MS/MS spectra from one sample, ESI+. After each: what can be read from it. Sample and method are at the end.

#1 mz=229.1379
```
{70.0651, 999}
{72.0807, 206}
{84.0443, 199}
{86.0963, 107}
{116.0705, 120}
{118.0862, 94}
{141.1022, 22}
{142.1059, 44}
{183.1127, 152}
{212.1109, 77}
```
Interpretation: Ion C10H18N3O3+, likely [M+H]+ of C10H17N3O3; structure open. Class: Carboxylic acids and derivatives. What was isolated is the M+1 isotope of that ion. (p = 0.77). Eluted at 160 s.

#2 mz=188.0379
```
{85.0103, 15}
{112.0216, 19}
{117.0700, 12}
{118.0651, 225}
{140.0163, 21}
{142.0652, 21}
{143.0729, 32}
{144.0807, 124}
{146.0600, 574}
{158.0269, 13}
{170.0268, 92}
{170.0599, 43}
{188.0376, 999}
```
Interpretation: Probably not a sample metabolite as such: calcium adduct ion, CaC9H10NO+. (p = 0.56). Eluted at 108 s.

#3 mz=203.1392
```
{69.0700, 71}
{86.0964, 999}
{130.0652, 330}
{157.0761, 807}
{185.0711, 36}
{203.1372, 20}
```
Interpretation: Ion formula probably C9H19N2O3+. This spectrum alone may not be enough to confirm it. Eluted at 68 s.

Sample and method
Organism or sample type: Pseudomonas aeruginosa
Instrument: Q Exactive
Study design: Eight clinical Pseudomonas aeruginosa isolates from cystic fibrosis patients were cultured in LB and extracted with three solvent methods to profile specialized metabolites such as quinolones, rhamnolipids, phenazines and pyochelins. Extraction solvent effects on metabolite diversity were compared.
Material: culture
Health: cystic fibrosis clinical isolate
Strain: isolate VVP8
Medium: Lysogeny Broth (LB)
Extract: ethyl acetate then methanol
Data set: P aeruginosa specialized metabolome
Tags: cystic fibrosis, pseudomonas
MassIVE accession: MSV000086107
